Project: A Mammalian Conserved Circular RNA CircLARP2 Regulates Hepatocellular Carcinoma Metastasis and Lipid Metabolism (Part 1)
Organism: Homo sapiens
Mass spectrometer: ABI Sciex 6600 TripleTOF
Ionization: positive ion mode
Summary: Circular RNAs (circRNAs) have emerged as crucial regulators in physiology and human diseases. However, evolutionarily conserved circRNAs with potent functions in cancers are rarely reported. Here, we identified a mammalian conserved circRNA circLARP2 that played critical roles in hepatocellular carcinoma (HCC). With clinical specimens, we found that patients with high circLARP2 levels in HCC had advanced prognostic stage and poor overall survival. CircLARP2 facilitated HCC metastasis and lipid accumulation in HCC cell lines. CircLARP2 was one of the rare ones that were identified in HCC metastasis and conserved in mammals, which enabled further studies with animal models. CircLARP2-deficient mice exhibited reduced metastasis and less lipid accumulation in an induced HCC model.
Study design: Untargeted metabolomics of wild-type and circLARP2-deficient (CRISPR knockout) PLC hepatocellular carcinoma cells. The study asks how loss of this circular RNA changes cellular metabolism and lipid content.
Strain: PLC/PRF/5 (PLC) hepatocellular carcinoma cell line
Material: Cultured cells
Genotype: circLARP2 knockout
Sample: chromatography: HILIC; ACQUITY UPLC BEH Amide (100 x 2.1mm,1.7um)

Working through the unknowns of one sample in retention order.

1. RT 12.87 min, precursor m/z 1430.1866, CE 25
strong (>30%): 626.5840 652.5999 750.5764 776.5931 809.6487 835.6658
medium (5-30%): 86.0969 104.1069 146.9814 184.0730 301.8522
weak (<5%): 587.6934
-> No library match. No formula scored well. By mass alone: 104.1069 C5H14NO+, 86.0969 C5H12N+.

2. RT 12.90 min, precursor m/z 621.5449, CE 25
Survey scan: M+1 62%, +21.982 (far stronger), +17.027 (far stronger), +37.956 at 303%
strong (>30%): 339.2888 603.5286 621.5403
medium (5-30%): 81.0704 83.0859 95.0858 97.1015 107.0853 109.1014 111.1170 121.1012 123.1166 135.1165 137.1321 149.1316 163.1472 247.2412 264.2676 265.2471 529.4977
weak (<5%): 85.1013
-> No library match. No formula scored well. By mass alone: 137.1321 C10H17+, 135.1165 C10H15+, 123.1166 C9H15+, 121.1012 C9H13+, 111.1170 C8H15+, 109.1014 C8H13+, 107.0853 C8H11+, 97.1015 C7H13+, 95.0858 C7H11+, 83.0859 C6H11+, 81.0704 C6H9+.

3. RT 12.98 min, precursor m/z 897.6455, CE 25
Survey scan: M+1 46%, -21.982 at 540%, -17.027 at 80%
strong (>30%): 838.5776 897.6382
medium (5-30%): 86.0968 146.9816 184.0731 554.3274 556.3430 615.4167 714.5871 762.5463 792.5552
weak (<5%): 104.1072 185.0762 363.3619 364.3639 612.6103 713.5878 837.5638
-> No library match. No formula scored well. By mass alone: 104.1072 C5H14NO+, 86.0968 C5H12N+.

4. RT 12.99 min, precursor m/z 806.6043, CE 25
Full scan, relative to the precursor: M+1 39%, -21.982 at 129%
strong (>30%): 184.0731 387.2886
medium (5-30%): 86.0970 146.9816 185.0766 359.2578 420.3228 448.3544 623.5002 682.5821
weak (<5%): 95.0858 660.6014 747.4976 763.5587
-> C47H85NO7P+; most likely C47H84NO7P as [M+H]+. No structure assigned. (p = 0.77).
Peaks: 86.0970 = C5H12N+; 95.0858 = C7H11+; 184.0731 = C5H15NO4P+; 359.2578 = C23H35O3+; 387.2886 = C25H39O3+; 420.3228 = C22H47NO4P+; 448.3544 = C24H51NO4P+; 623.5002 = C34H72O7P+

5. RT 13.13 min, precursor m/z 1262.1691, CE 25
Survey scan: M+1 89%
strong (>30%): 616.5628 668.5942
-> Tentative composition C80H154N2NaO6+. This ion alone may not settle the call. Some main peaks are unassigned, so the spectrum may be mixed.

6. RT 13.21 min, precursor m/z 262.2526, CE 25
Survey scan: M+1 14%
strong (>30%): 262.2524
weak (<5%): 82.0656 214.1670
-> The ion is C18H32N+. A better scan would help confirm this. (p = 0.94).
Peaks: 82.0656 = C5H8N+; 262.2524 = C18H32N+ (precursor)

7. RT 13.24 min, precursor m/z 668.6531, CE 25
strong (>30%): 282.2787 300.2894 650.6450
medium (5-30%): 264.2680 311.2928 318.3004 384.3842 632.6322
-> A weak lead: Cer 42:0;O3, C42H85NO4, [M+H]+. (p = 0.65) The spectrum may be mixed.
Peaks: 264.2680 = C18H34N+; 282.2787 = C18H36NO+; 300.2894 = C18H38NO2+; 318.3004 = C18H40NO3+; 384.3842 = C24H50NO2+; 650.6450 = C42H84NO3+

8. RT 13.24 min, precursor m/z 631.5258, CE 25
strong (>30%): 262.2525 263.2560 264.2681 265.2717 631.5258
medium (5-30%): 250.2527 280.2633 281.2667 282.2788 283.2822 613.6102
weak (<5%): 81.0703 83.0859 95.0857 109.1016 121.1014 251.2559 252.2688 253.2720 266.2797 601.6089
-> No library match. No formula scored well. By mass alone: 95.0857 C7H11+, 83.0859 C6H11+, 81.0703 C6H9+. The spectrum may be mixed.

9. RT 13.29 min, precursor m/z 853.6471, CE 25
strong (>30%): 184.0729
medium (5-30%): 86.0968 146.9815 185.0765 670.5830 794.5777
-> Tentative composition C49H91NO8P+. The spectrum may be mixed.

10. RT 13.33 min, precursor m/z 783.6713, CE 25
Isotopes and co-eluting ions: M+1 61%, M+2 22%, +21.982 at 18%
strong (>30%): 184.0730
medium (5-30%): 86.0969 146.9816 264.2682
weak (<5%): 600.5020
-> A weak lead: SM 41:1;O2, C46H93N2O6P, [M+H-H2O]+. (p = 0.63).
Peaks: 86.0969 = C5H12N+; 184.0730 = C5H15NO4P+; 264.2682 = C18H34N+

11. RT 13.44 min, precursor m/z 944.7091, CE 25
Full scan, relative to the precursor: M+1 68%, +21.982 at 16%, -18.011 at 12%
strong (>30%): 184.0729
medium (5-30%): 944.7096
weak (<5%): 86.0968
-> C56H99NO8P+; most likely C56H98NO8P as [M+H]+. No structure assigned. (p = 0.90).
Peaks: 86.0968 = C5H12N+; 184.0729 = C5H15NO4P+; 944.7096 = C56H99NO8P+ (precursor)

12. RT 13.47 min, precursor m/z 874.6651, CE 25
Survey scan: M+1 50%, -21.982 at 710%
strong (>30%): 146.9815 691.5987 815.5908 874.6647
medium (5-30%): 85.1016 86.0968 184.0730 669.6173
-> Likely the lipid PC O-42:4 (C50H94NO7P, [M+Na]+). This ion alone may not settle the call. (p = 0.82).
Peaks: 85.1016 = C6H13+; 86.0968 = C5H12N+; 146.9815 = C2H5NaO4P+; 815.5908 = C47H85NaO7P+; 874.6647 = C50H94NNaO7P+ (precursor)

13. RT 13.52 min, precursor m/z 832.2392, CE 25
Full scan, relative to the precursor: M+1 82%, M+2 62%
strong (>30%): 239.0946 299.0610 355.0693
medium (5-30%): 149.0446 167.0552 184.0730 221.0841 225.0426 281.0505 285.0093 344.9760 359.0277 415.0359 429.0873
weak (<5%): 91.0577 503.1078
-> Likely siloxane background ion. (p = 0.95)

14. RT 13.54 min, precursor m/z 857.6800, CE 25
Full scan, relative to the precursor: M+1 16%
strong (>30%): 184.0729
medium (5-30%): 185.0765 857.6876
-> Tentative composition C49H95NO8P+.

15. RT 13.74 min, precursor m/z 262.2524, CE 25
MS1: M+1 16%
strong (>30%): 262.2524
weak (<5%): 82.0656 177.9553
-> The ion is C18H32N+.

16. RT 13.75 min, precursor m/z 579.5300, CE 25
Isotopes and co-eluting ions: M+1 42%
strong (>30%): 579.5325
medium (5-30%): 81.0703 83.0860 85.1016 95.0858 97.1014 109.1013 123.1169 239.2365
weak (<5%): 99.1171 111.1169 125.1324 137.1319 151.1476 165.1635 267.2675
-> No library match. No formula scored well. By mass alone: 165.1635 C12H21+, 125.1324 C9H17+, 123.1169 C9H15+, 111.1169 C8H15+, 109.1013 C8H13+, 99.1171 C7H15+, 97.1014 C7H13+, 95.0858 C7H11+, 85.1016 C6H13+, 83.0860 C6H11+, 81.0703 C6H9+.

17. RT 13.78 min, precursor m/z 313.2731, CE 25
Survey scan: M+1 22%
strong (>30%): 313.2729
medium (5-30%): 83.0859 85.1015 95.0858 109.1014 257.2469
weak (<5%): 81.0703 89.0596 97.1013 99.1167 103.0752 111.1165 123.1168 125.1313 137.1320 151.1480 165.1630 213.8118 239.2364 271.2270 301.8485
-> Likely the lipid MG 16:0 (C19H38O4, [M+H-H2O]+). (p = 0.86).
Peaks: 81.0703 = C6H9+; 83.0859 = C6H11+; 85.1015 = C6H13+; 95.0858 = C7H11+; 97.1013 = C7H13+; 99.1167 = C7H15+; 103.0752 = C5H11O2+; 109.1014 = C8H13+; 111.1165 = C8H15+; 123.1168 = C9H15+; 137.1320 = C10H17+; 151.1480 = C11H19+; 165.1630 = C12H21+; 239.2364 = C16H31O+; 257.2469 = C16H33O2+; 271.2270 = C16H31O3+; 313.2729 = C19H37O3+ (precursor)

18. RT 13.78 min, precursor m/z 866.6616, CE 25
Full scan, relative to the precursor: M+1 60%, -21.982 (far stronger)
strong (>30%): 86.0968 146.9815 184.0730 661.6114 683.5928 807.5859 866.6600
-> Likely the lipid PC 40:1 (C48H94NO8P, [M+Na]+). This ion alone may not settle the call. (p = 0.77).
Peaks: 86.0968 = C5H12N+; 146.9815 = C2H5NaO4P+; 807.5859 = C45H85NaO8P+; 866.6600 = C48H94NNaO8P+ (precursor)

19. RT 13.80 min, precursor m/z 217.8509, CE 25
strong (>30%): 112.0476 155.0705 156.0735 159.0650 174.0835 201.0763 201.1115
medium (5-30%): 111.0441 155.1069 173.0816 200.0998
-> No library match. No formula scored well.

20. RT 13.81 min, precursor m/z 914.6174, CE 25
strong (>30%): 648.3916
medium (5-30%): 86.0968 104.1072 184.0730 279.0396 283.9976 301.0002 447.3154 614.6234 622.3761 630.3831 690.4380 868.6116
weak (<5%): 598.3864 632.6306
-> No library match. No formula scored well. By mass alone: 104.1072 C5H14NO+, 86.0968 C5H12N+.

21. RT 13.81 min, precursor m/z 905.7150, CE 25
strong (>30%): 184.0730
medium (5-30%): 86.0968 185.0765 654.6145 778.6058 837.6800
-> Likely the lipid PC O-46:6 (C54H98NO7P, [M+H]+). The selected precursor is its M+1 isotope peak. (p = 0.79)

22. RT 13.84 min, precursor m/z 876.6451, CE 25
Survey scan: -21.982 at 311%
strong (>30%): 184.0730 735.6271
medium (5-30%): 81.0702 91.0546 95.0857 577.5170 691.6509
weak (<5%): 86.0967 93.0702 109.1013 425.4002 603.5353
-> The ion is C51H91NO8P+.
